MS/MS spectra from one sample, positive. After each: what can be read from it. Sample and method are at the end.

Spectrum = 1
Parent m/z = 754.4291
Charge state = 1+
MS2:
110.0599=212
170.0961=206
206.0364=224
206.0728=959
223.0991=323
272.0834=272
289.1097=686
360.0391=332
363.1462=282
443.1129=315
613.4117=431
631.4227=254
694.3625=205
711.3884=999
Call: Losses from the precursor: C2H8NO4P to 613.4117. Low-mass fragments fit 170.0961 C12H12N+, 110.0599 C6H8NO+. RT 32.6 min.

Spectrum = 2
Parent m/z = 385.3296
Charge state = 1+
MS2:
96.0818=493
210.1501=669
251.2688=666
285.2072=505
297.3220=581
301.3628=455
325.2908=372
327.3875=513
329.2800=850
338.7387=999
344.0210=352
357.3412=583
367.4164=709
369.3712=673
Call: The ion is C23H45O4+. A better scan would help confirm this. RT 32.6 min.

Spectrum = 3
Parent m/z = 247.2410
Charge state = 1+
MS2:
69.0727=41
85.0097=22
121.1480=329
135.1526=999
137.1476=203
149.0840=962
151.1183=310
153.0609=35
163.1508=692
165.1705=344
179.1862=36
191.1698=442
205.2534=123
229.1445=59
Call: The ion is C18H31+. A better scan would help confirm this. Much of the strong signal is not assigned to this ion. RT 32.7 min.

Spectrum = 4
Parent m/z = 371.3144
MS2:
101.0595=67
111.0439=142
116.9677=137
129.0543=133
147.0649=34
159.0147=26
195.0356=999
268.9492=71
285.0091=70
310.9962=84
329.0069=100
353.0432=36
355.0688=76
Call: The ion is C22H43O4+. Much of the strong signal is not assigned to this ion. RT 33.0 min.

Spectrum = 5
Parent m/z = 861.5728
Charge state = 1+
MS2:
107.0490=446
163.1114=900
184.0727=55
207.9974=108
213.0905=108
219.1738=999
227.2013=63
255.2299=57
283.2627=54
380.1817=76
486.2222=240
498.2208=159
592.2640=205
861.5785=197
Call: Low-mass fragments fit 163.1114 C11H15O+, 107.0490 C7H7O+. RT 33.1 min.

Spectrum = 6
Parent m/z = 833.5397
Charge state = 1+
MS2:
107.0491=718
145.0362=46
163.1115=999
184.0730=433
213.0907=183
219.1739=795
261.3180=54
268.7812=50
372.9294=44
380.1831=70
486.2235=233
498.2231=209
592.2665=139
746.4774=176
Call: Low-mass fragments fit 163.1115 C11H15O+, 107.0491 C7H7O+. RT 33.3 min.

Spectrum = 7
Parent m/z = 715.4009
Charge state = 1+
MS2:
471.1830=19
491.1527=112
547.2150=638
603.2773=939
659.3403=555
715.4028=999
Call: Candidate ion formulas, none certain: C38H60NaO11+ (score 0.29, explains 96%); C40H59O11+ (score 0.25, explains 93%). Losses from the precursor: C4H8 to 659.3403. RT 33.4 min.

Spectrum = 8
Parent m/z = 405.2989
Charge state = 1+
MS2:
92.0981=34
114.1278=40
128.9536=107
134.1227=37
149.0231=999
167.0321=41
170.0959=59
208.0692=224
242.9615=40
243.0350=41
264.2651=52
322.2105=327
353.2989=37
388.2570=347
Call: Best ion formula, uncertain: C25H41O4+. RT 33.5 min.

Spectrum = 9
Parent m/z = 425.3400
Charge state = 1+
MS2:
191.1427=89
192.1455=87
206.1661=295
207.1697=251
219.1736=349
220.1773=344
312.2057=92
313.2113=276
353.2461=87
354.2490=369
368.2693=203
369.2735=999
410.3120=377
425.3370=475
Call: Best ion formula, uncertain: C29H45O2+. Much of the strong signal is not assigned to this ion. RT 33.6 min.

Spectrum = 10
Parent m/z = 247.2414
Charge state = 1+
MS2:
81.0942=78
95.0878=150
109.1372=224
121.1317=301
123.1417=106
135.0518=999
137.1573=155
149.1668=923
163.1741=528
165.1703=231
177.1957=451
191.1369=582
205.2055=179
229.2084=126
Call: The ion is C18H31+. A better scan would help confirm this. Much of the strong signal is not assigned to this ion. RT 33.7 min.

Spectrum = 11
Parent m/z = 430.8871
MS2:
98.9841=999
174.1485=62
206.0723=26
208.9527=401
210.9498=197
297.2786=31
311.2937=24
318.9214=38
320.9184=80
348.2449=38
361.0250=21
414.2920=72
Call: Likely inorganic or metal-containing ion. RT 33.7 min.

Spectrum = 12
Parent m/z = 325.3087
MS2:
95.0854=372 "C7H11+"
97.1010=284 "C7H13+"
109.1008=435 "C8H13+"
111.1168=155 "C8H15+"
123.1165=268 "C9H15+"
137.1320=205 "C10H17+ (loss of C11H24O2)"
151.1477=105 "C11H19+ (loss of C10H22O2)"
165.1648=79
233.1635=109
235.2400=117
257.2468=702 "C16H33O2+ (loss of C5H8)"
271.2618=141 "C17H35O2+ (loss of C4H6)"
307.2606=75
325.3057=999
Call: Best ion formula, uncertain: C21H41O2+. RT 33.8 min.

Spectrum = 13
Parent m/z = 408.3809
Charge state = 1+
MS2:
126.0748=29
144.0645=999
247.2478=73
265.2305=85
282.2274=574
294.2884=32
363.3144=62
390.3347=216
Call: The ion is C26H50NO2+. A better scan would help confirm this. Much of the strong signal is not assigned to this ion. RT 33.9 min.

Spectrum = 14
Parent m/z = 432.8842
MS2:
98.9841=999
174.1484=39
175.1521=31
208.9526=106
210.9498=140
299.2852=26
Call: Likely inorganic or metal-containing ion. RT 34.0 min.

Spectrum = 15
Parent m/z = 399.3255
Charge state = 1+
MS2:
95.0854=145 "C7H11+"
109.1010=116 "C8H13+"
111.0439=121 "C6H7O2+"
111.1166=97 "C8H15+"
121.0645=154 "C8H9O+"
135.1167=106 "C10H15+"
147.0802=107 "C10H11O+"
173.0957=168 "C12H13O+"
199.0727=182
247.2412=170 "C18H31+ (loss of C9H12O2)"
269.1894=117 "C19H25O+ (loss of C8H18O)"
363.3045=90 "C27H39+ (loss of 2 H2O)"
381.3145=561 "C27H41O+ (loss of H2O)"
399.3253=999 "precursor"
Call: Best ion formula, uncertain: C27H43O2+. RT 34.1 min.

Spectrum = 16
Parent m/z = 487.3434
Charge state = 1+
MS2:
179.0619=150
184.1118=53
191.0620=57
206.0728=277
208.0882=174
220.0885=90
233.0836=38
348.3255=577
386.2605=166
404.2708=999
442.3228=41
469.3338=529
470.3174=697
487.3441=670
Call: Candidate ion formulas, none certain: C30H48ClN2O+ (score 0.53, explains 100%). If right, neutral C30H47ClN2O, [M+H]+. Assuming C30H48ClN2O+: peaks explained: 470.3174 C30H45ClNO+, 469.3338 C30H46ClN2+, 442.3228 C29H45ClN+, 404.2708 C25H39ClNO+, 386.2605 C25H37ClN+, 348.3255 C23H42NO+, 220.0885 C13H15ClN+, 208.0882 C12H15ClN+, 206.0728 C12H13ClN+, 191.0620 C12H12Cl+, 184.1118 C13H14N+, 179.0619 C11H12Cl+. Losses from the precursor: NH3 to 470.3174, H2O to 469.3338. RT 34.2 min.

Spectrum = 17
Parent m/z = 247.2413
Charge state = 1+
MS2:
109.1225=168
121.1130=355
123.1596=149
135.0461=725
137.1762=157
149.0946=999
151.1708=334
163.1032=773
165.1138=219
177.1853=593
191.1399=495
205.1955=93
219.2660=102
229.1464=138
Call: The ion is C18H31+. A better scan would help confirm this. Much of the strong signal is not assigned to this ion. RT 34.9 min.

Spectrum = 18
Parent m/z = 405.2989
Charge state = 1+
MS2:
95.0854=60 "C7H11+"
97.0649=55 "C6H9O+"
109.1011=59 "C8H13+"
121.1013=41 "C9H13+"
123.1168=41 "C9H15+"
128.9531=92
135.1178=39
149.0231=999 "C8H5O3+"
183.0189=34
208.0681=29
226.2115=35
322.2102=85
387.3622=28
388.2572=62
Call: Best ion formula, uncertain: C25H41O4+. RT 35.0 min.

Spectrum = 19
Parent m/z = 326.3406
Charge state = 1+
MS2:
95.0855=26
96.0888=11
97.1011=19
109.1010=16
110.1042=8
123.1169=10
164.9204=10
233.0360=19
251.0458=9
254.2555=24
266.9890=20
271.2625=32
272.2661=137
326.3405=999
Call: Best ion formula, uncertain: C21H44NO+. A better scan would help confirm this. RT 35.0 min.

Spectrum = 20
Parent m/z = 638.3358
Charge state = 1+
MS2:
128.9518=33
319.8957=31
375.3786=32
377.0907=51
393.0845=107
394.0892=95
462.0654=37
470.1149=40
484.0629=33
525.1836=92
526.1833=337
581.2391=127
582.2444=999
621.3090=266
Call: Best ion formula, uncertain: C33H54NO7P2+. This ion alone may not settle the call. Much of the strong signal is not assigned to this ion. RT 35.2 min.

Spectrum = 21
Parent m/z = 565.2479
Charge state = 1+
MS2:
159.0805=130 "C11H11O+"
215.1430=351 "C15H19O+"
223.0518=730 "C11H12O3P+"
241.0625=103 "C11H14O4P+"
271.2057=452 "C19H27O+"
279.1146=672 "C15H20O3P+"
297.1250=97 "C15H22O4P+"
335.1770=242 "C19H28O3P+"
377.0912=136 "C15H23O7P2+ (loss of C14H20)"
397.0600=137 "C17H19O7P2+ (loss of C12H24)"
453.1224=655 "C21H27O7P2+ (loss of C8H16)"
509.1854=999 "C25H35O7P2+ (loss of C4H8)"
510.1881=135
565.2478=390 "precursor"
Call: Best ion formula, uncertain: C29H43O7P2+. RT 35.4 min.

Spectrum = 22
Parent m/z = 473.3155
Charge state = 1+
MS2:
361.2158=88 "C25H29O2+ (loss of C6H12N2)"
391.1031=31
417.2885=999 "C28H37N2O+ (loss of C3H4O)"
437.4297=58
Call: Best ion formula, uncertain: C31H41N2O2+. RT 36.0 min.
Possible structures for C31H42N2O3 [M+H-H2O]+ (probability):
- Edasalonexent, CCC=CCC=CCC=CCC=CCC=CCC=CCCC(=O)NCCNC(=O)c1ccccc1O (27%)
- other (73%)

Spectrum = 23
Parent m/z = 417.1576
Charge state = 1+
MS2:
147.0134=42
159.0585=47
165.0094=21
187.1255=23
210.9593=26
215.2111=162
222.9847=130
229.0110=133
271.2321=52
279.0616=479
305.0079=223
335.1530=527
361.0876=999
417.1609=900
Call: Best ion formula, uncertain: C19H31O6P2+. A better scan would help confirm this. Much of the strong signal is not assigned to this ion. RT 36.1 min.

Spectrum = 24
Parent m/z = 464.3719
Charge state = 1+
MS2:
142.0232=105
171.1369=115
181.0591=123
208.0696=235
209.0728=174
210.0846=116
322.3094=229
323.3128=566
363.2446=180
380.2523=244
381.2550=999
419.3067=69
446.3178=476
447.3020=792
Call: The ion is C28H50NO4+. A better scan would help confirm this. Much of the strong signal is not assigned to this ion. RT 36.2 min.

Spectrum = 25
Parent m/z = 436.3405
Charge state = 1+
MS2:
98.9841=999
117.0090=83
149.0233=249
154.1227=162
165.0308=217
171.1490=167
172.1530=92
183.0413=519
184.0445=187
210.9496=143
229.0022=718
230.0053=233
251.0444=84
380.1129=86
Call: Best ion formula, uncertain: C26H46NO4+. A better scan would help confirm this. Much of the strong signal is not assigned to this ion. RT 36.2 min.

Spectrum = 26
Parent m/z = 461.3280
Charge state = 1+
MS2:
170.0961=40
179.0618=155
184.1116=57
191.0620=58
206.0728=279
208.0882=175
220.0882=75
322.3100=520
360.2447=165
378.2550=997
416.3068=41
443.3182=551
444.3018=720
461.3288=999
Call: Candidate ion formulas, none certain: C28H46ClN2O+ (score 0.58, explains 100%). If right, neutral C28H45ClN2O, [M+H]+. Assuming C28H46ClN2O+: fragments: 444.3018 C28H43ClNO+, 443.3182 C28H44ClN2+, 416.3068 C27H43ClN+, 378.2550 C23H37ClNO+, 360.2447 C23H35ClN+, 322.3100 C21H40NO+, 220.0882 C13H15ClN+, 208.0882 C12H15ClN+, 206.0728 C12H13ClN+, 191.0620 C12H12Cl+, 184.1116 C13H14N+, 179.0618 C11H12Cl+, 170.0961 C12H12N+. Losses from the precursor: NH3 to 444.3018, H2O to 443.3182. RT 36.3 min.

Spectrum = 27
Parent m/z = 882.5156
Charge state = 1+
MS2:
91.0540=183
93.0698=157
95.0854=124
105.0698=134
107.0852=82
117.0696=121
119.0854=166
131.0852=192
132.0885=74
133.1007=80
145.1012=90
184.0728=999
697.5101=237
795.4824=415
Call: Low-mass fragments fit 145.1012 C11H13+, 133.1007 C10H13+, 131.0852 C10H11+, 119.0854 C9H11+, 117.0696 C9H9+, 107.0852 C8H11+, 105.0698 C8H9+, 95.0854 C7H11+, 93.0698 C7H9+, 91.0540 C7H7+. RT 36.8 min.

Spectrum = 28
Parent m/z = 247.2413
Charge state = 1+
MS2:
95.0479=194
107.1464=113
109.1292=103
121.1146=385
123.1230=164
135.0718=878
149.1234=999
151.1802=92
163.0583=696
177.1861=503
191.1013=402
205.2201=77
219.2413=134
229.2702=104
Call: The ion is C18H31+. A better scan would help confirm this. Much of the strong signal is not assigned to this ion. RT 37.1 min.

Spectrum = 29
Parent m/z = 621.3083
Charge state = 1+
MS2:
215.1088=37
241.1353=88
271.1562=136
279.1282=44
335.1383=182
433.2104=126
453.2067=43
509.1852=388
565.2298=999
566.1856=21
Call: The ion is C33H51O7P2+. A better scan would help confirm this. RT 37.1 min.

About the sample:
Source: Mus musculus
Mass spectrometer: LTQ Orbitrap Velos
Material: brain cortex
Time: 1 days
Treatment: mock (PBS)
Method: LC-MS/MS lipidomics, positive mode, C18 150 mm
Strain: C57BL/6J
Extract: MPLEx chloroform/methanol, lipid phase
Title: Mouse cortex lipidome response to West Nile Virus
Keywords: omics, lipidomics, WNV
